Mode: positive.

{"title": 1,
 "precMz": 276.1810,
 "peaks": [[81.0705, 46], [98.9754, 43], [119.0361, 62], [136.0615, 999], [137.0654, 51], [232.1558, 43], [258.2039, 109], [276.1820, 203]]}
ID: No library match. No formula scored well. It comes off at 228 s.

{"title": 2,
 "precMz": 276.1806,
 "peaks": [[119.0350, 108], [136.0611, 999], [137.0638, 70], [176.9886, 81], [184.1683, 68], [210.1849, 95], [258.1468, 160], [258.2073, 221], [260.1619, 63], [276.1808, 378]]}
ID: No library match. No formula scored well. It comes off at 227 s.

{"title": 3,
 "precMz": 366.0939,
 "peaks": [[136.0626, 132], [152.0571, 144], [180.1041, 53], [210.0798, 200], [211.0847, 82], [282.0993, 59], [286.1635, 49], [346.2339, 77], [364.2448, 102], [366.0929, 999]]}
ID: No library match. No formula scored well. It comes off at 232 s.

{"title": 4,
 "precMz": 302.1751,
 "peaks": [[136.0620, 179], [152.0564, 465], [159.0677, 379, "C10H9NO+•"], [172.0765, 623], [184.0750, 290, "C12H10NO+"], [185.0824, 229, "C12H11NO+•"], [201.0757, 215], [202.0858, 999, "C12H12NO2+"], [203.0868, 256], [284.1653, 374, "C18H22NO2+ (loss of H2O)"]]}
ID: Ion C18H24NO3+, likely [M+H]+ of C18H23NO3; structure open. (p = 0.70). It comes off at 242 s.
Candidates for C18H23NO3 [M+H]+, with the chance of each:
- COC1(CC=C(C)C)c2nc3occc3c(C)c2CCC1O: 0.19
- something else: 0.81

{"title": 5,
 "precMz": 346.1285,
 "peaks": [[136.0618, 55], [155.1061, 58, "C9H15O2+"], [254.0819, 99, "C15H12NO3+ (loss of C3H8O3)"], [282.0760, 445, "C16H12NO4+ (loss of C2H8O2)"], [283.0791, 96], [298.0706, 82, "C16H12NO5+ (loss of C2H8O)"], [300.0861, 999, "C16H14NO5+ (loss of C2H6O)"], [301.0900, 146]]}
ID: Ion C18H20NO6+, likely [M+H]+ of C18H19NO6; structure open. (p = 0.85). It comes off at 223 s.

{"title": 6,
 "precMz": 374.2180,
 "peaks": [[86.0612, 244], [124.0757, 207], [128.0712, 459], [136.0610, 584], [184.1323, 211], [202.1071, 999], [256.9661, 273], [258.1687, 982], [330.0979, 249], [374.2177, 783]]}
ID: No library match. Candidate ion formulas, none certain: C18H32NO7+, score 0.11. Small ions: 128.0712 C6H10NO2+, 124.0757 C7H10NO+. It comes off at 224 s.

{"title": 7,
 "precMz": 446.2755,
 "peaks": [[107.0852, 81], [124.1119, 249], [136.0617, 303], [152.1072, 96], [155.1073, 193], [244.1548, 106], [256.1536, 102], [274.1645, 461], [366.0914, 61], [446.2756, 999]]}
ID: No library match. No formula scored well. Small ions: 152.1072 C9H14NO+, 124.1119 C8H14N+, 107.0852 C8H11+. It comes off at 237 s.

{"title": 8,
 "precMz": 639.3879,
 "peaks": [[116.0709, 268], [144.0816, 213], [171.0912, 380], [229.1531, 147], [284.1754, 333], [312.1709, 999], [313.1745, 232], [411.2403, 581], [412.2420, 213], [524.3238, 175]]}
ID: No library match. No formula scored well. Small ions: 171.0912 C11H11N2+, 116.0709 C5H10NO2+. It comes off at 235 s.

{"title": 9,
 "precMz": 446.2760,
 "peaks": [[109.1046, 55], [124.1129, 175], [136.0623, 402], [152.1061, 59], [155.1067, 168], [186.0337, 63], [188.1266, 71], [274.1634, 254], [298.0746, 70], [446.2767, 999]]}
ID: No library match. No formula scored well. Small ions: 155.1067 C9H15O2+. It comes off at 236 s.

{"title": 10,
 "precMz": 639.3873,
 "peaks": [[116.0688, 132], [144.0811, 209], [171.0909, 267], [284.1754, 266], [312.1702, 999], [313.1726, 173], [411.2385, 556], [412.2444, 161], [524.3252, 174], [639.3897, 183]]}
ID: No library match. No formula scored well. Small ions: 171.0909 C11H11N2+, 144.0811 C10H10N+. It comes off at 234 s.

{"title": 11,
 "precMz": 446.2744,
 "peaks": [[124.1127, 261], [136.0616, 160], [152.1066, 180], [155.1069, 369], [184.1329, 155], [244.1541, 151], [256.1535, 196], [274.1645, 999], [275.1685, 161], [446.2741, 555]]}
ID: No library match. Candidate ion formulas, none certain: C22H40NO8+, score 0.42. Small ions: 155.1069 C9H15O2+, 124.1127 C8H14N+. It comes off at 241 s.

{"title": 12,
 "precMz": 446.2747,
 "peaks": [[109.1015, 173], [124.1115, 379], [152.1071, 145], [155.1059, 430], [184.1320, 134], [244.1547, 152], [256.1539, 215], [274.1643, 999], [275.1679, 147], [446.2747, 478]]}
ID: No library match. No formula scored well. Small ions: 152.1071 C9H14NO+, 124.1115 C8H14N+, 109.1015 C8H13+. It comes off at 243 s.

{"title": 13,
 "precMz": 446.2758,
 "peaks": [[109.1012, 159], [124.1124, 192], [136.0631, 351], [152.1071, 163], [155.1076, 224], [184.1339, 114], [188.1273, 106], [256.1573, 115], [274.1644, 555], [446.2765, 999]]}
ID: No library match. No formula scored well. Small ions: 152.1071 C9H14NO+, 124.1124 C8H14N+, 109.1012 C8H13+. It comes off at 238 s.

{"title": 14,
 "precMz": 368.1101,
 "peaks": [[136.0620, 196], [136.0771, 104], [137.0433, 100, "C4H9O5+"], [195.0955, 80], [211.0632, 140, "C13H9NO2+•"], [282.0772, 61], [340.1928, 62], [350.0995, 999, "C20H16NO5+ (loss of H2O)"], [351.1024, 245], [368.1103, 740, "precursor"]]}
ID: Best ion formula, uncertain: C20H18NO6+. A better scan would help confirm this. (p = 0.75). It comes off at 223 s.

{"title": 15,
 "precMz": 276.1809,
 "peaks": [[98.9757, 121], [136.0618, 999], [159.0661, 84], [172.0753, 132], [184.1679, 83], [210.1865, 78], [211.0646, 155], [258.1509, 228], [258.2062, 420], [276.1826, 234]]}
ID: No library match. No formula scored well. It comes off at 223 s.

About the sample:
Source: Pseudomonas aeruginosa
Instrument: impact
Preparation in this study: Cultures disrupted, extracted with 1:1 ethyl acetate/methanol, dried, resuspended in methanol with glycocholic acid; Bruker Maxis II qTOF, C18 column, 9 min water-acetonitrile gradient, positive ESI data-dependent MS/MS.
Strain: PAO1
Setting: static 24-well plate, 37 C
Time: 72 h
Medium: Soothill artificial sputum medium
Porcine gastric mucin % w/v: 0.5
Title: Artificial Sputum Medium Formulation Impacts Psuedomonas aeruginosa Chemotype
